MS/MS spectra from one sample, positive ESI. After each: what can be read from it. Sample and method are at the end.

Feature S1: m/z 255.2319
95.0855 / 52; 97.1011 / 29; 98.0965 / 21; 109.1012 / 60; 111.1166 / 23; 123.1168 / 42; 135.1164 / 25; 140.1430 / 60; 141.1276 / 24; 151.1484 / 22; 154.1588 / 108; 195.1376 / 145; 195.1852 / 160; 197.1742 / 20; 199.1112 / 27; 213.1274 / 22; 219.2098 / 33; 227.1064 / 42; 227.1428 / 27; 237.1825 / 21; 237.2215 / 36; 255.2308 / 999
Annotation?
Ion C16H31O2+, likely [M+H]+ of C16H30O2; structure open. tR 19.0 min.

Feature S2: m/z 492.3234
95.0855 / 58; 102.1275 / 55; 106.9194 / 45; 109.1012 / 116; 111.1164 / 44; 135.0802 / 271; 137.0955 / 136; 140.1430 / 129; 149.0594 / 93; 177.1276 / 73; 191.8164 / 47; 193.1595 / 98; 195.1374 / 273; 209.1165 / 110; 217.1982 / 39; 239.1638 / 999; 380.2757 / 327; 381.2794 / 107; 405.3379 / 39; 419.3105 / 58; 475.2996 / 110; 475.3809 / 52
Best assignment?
Ion formula probably C28H47NO4P+. This scan alone may not settle the call. tR 18.9 min.

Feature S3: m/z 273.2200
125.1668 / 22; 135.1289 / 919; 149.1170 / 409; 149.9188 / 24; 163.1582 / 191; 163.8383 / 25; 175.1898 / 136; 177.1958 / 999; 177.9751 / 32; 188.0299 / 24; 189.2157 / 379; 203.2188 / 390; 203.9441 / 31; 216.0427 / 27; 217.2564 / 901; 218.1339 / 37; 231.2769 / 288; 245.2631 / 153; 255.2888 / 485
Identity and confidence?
Composition C19H29O+; not identified further. This scan alone may not settle the call. Much of the strong signal is not assigned to this ion. tR 18.6 min.

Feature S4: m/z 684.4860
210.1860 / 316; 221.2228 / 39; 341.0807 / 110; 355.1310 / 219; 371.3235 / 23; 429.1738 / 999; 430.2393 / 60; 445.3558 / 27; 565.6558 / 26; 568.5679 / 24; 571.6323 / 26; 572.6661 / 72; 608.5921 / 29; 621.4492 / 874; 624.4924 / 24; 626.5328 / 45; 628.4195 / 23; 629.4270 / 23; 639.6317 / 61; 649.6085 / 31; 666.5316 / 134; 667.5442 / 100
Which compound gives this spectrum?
Reads as siloxane background ion. This scan alone may not settle the call. Estimated probability 0.93. tR 19.0 min.

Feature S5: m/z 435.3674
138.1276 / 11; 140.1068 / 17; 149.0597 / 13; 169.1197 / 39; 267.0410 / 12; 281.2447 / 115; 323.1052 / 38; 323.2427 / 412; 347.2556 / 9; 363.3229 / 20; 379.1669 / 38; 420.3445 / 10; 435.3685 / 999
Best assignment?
Formula candidates: C25H47N4O2+, score 0.16. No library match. tR 18.6 min.

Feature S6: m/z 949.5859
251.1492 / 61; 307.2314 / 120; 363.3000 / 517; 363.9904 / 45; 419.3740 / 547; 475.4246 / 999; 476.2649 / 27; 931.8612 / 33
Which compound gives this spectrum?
Ion formula probably C56H87O8P2+. This scan alone may not settle the call. Estimated probability 0.74. tR 19.0 min.
Peak formulas, by exact mass: m/z 475.4246 C28H60O3P+ | m/z 419.3740 C24H51O5+ | m/z 363.3000 C20H44O3P+
Structure candidates for C28H43O4P [2M+H]+, most likely first: bis(2,4-ditert-butylphenyl) hydrogen phosphate, CC(C)(C)c1ccc(OP(=O)(O)Oc2ccc(C(C)(C)C)cc2C(C)(C)C)c(C(C)(C)C)c1 0.29 | bis(2,6-ditert-butylphenyl) hydrogen phosphate, CC(C)(C)c1cccc(C(C)(C)C)c1OP(=O)(O)Oc1c(C(C)(C)C)cccc1C(C)(C)C 0.03 | not listed 0.68

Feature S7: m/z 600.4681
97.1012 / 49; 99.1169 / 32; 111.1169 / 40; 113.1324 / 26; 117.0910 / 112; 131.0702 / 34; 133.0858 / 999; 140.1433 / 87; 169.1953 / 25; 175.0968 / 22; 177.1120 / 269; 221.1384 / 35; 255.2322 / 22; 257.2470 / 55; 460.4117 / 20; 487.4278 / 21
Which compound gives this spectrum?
Likely Polidocanol, CCCCCCCCCCCCOCCOCCOCCOCCOCCOCCOCCOCCOCCO or a close isomer (C30H62O10, [M+NH4]+). Likely class: Organooxygen compounds. Estimated probability 0.89. tR 18.8 min.
Peak formulas, by exact mass: m/z 257.2470 C16H33O2+ | m/z 177.1120 C8H17O4+ | m/z 133.0858 C6H13O3+ | m/z 117.0910 C6H13O2+ | m/z 111.1169 C8H15+ | m/z 97.1012 C7H13+
Structure candidates for C30H62O10 [M+NH4]+, most likely first: Polidocanol, CCCCCCCCCCCCOCCOCCOCCOCCOCCOCCOCCOCCOCCO 0.89 | not listed 0.11

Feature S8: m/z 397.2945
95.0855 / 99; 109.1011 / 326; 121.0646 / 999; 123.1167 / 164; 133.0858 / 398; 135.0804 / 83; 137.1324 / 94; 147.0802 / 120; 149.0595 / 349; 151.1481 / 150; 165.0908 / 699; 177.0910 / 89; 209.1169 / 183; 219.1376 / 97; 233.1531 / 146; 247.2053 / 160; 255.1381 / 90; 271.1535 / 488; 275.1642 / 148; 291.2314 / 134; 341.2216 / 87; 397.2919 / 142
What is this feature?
Tentatively nonoxynol 4, CCCCCCCCCc1ccc(OCCOCCOCCOCCO)cc1 or a related isomer (C23H40O5, [M+H]+). Estimated probability 0.51. tR 18.6 min.
Peak formulas, by exact mass: m/z 397.2919 precursor | m/z 291.2314 C19H31O2+ | m/z 271.1535 C14H23O5+ | m/z 247.2053 C17H27O+ | m/z 209.1169 C12H17O3+ | m/z 177.0910 C11H13O2+ | m/z 165.0908 C10H13O2+ | m/z 151.1481 C11H19+ | m/z 149.0595 C9H9O2+ | m/z 147.0802 C10H11O+ | m/z 137.1324 C10H17+ | m/z 135.0804 C9H11O+ | m/z 123.1167 C9H15+ | m/z 121.0646 C8H9O+ | m/z 109.1011 C8H13+ | m/z 95.0855 C7H11+
Structure candidates for C23H40O5 [M+H]+, most likely first: nonoxynol 4, CCCCCCCCCc1ccc(OCCOCCOCCOCCO)cc1 0.09 | CCCCCCC(C)(C)c1ccc(OCCOCCOCCOCCO)cc1 0.06 | not listed 0.85

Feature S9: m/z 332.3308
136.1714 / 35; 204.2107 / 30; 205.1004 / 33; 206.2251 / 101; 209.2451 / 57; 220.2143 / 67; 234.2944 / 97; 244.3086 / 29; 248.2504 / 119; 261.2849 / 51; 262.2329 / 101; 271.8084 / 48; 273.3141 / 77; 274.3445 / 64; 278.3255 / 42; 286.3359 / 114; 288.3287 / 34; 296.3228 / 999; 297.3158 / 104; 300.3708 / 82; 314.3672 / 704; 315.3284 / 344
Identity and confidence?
Composition C23H42N+; not identified further. This scan alone may not settle the call. Much of the strong signal is not assigned to this ion. tR 19.0 min.

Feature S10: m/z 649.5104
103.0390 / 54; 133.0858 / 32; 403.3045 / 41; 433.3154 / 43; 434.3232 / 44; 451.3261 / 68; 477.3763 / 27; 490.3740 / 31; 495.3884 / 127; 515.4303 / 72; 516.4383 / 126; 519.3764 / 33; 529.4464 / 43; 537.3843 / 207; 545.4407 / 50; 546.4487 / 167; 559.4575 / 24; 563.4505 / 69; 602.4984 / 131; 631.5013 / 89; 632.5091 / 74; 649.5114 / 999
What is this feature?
Losses from the precursor: H2O to 631.5013. Small ions: 103.0390 C4H7O3+. No formula scored well. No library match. tR 18.4 min.

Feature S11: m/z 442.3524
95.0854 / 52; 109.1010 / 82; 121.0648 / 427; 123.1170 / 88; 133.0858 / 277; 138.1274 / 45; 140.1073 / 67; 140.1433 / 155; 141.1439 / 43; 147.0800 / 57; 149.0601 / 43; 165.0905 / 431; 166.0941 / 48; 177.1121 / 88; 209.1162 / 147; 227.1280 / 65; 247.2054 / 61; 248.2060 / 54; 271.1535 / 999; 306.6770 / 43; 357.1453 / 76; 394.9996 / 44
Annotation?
Ion C25H48NO5+, likely [M+NH4]+ of C25H44O5; structure open. Estimated probability 0.90. tR 18.4 min.
Peak formulas, by exact mass: m/z 271.1535 C14H23O5+ | m/z 227.1280 C12H19O4+ | m/z 209.1162 C12H17O3+ | m/z 165.0905 C10H13O2+ | m/z 149.0601 C9H9O2+ | m/z 147.0800 C10H11O+ | m/z 123.1170 C9H15+ | m/z 121.0648 C8H9O+ | m/z 109.1010 C8H13+ | m/z 95.0854 C7H11+

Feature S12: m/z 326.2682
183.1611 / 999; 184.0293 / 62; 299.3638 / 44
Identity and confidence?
Ion formula probably C19H36NO3+. Estimated probability 0.68. tR 19.1 min.

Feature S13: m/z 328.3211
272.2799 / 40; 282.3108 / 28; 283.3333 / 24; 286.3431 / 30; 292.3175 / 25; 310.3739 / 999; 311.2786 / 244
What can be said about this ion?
Ion formula probably C20H42NO2+. Much of the strong signal is not assigned to this ion. tR 18.7 min.

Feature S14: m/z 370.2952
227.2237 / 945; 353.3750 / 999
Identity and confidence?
Composition C21H40NO4+; not identified further. This scan alone may not settle the call. Much of the strong signal is not assigned to this ion. tR 18.7 min.

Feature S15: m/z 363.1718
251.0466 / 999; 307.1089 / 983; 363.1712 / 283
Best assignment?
Ion C20H28O4P+, likely [M+H]+ of C20H27O4P; structure open. Estimated probability 0.72. tR 18.9 min.
Peak formulas, by exact mass: m/z 363.1712 precursor | m/z 307.1089 C16H20O4P+ loss of C4H8 | m/z 251.0466 C12H12O4P+
Structure candidates for C20H27O4P [M+H]+, most likely first: bis(4-tert-butylphenyl) hydrogen phosphate, CC(C)(C)c1ccc(OP(=O)(O)Oc2ccc(C(C)(C)C)cc2)cc1 0.28 | bis(2-tert-butylphenyl) hydrogen phosphate, CC(C)(C)c1ccccc1OP(=O)(O)Oc1ccccc1C(C)(C)C 0.08 | not listed 0.64

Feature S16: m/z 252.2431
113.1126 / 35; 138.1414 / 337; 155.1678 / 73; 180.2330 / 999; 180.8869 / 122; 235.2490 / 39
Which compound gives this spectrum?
Composition C15H30N3+; not identified further. This scan alone may not settle the call. Much of the strong signal is not assigned to this ion. tR 18.4 min.

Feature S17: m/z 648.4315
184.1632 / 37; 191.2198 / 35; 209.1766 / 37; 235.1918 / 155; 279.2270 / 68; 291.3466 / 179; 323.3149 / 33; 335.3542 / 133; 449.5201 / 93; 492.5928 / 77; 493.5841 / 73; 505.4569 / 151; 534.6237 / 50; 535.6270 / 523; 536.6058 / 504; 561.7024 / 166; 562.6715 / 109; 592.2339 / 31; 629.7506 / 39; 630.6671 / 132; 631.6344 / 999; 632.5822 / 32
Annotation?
Composition C33H62NO11+; not identified further. This scan alone may not settle the call. Much of the strong signal is not assigned to this ion. tR 18.8 min.

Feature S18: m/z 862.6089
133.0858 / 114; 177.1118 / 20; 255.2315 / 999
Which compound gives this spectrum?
Tentatively CCCCCCCCCCCCCC(=O)OCCOCCOCCOCCOCCOCCOCCOCCOCCOCCOCCOCCOCCOCCO or a related isomer (C42H84O16, [M+NH4]+). Estimated probability 0.52. tR 19.2 min.
Peak formulas, by exact mass: m/z 255.2315 C16H31O2+ | m/z 133.0858 C6H13O3+
Structure candidates for C42H84O16 [M+NH4]+, most likely first: CCCCCCCCCCCCCC(=O)OCCOCCOCCOCCOCCOCCOCCOCCOCCOCCOCCOCCOCCOCCO 0.52 | not listed 0.48

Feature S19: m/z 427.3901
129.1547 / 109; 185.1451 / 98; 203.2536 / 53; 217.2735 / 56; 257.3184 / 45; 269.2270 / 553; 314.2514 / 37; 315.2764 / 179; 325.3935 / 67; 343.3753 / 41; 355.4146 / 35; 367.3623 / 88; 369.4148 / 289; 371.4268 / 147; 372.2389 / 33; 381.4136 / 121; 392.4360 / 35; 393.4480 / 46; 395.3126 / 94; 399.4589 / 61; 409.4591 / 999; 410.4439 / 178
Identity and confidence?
Ion formula probably C25H51N2O3+. This scan alone may not settle the call. Much of the strong signal is not assigned to this ion. tR 18.7 min.

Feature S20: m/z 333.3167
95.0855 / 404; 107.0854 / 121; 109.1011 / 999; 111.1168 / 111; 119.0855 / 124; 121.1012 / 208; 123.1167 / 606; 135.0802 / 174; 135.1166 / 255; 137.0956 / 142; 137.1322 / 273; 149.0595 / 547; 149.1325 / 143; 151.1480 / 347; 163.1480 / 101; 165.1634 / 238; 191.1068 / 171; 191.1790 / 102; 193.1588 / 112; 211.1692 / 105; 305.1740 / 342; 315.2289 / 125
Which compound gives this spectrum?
Small ions: 165.1634 C12H21+, 163.1480 C12H19+, 151.1480 C11H19+, 149.1325 C11H17+, 137.1322 C10H17+, 135.1166 C10H15+, 123.1167 C9H15+, 121.1012 C9H13+, 119.0855 C9H11+, 111.1168 C8H15+, 109.1011 C8H13+, 107.0854 C8H11+, 95.0855 C7H11+. No formula scored well. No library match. tR 18.5 min.

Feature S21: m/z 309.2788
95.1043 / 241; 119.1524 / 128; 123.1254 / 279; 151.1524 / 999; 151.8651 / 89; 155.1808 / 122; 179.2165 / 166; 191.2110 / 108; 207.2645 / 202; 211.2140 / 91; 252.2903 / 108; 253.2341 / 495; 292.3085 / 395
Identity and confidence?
Ion formula probably C20H37O2+. Much of the strong signal is not assigned to this ion. tR 18.8 min.

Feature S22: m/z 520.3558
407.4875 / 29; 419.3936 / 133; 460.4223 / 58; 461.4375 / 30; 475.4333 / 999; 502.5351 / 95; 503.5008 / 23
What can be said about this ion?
Ion formula probably C30H51NO4P+. This scan alone may not settle the call. Much of the strong signal is not assigned to this ion. tR 18.9 min.

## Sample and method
Organism: Homo sapiens
Acquired on: LTQ Orbitrap Velos
Treatment: mock infection
Material: primary human airway epithelial cells
Method: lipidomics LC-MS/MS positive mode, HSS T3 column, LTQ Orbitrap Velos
Time: 24 h
Title: Primary human airway epithelial cells lipidome response to an icMERS coronavirus MHAE003
Keywords: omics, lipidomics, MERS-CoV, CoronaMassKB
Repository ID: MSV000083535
